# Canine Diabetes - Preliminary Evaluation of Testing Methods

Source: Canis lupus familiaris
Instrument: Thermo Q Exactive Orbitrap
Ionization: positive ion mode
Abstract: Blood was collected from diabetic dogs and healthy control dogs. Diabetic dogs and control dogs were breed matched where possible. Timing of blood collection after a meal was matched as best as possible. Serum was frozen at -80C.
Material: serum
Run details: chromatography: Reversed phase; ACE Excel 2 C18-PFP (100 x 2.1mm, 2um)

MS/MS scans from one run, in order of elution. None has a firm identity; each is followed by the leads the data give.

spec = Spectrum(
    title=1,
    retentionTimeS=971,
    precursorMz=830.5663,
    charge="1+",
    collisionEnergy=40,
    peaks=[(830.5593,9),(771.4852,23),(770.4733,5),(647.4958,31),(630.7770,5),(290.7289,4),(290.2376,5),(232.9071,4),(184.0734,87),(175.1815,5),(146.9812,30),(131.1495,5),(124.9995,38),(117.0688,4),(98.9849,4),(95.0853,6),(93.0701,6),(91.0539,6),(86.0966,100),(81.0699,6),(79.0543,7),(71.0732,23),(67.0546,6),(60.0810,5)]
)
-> Ion C46H82NNaO8P+, likely [M+Na]+ of C46H82NO8P; structure open.
Peaks:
- m/z 60.0810 C3H10N+
- m/z 67.0546 C5H7+
- m/z 79.0543 C6H7+
- m/z 81.0699 C6H9+
- m/z 86.0966 C5H12N+
- m/z 91.0539 C7H7+
- m/z 93.0701 C7H9+
- m/z 95.0853 C7H11+
- m/z 117.0688 C9H9+
- m/z 146.9812 C2H5NaO4P+
- m/z 830.5593 precursor

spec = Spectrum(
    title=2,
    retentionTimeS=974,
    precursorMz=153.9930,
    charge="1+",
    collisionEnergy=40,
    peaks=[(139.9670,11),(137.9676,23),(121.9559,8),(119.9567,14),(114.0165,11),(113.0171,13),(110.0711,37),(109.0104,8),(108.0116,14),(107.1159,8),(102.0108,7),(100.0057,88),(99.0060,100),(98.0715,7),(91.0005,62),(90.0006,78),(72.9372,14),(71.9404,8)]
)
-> No confident formula. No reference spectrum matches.

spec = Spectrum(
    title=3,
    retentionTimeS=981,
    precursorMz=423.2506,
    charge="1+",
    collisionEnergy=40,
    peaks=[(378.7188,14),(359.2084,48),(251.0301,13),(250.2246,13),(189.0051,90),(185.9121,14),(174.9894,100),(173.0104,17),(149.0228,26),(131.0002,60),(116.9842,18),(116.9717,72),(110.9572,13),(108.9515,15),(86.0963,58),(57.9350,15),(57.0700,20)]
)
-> No confident formula. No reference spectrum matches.
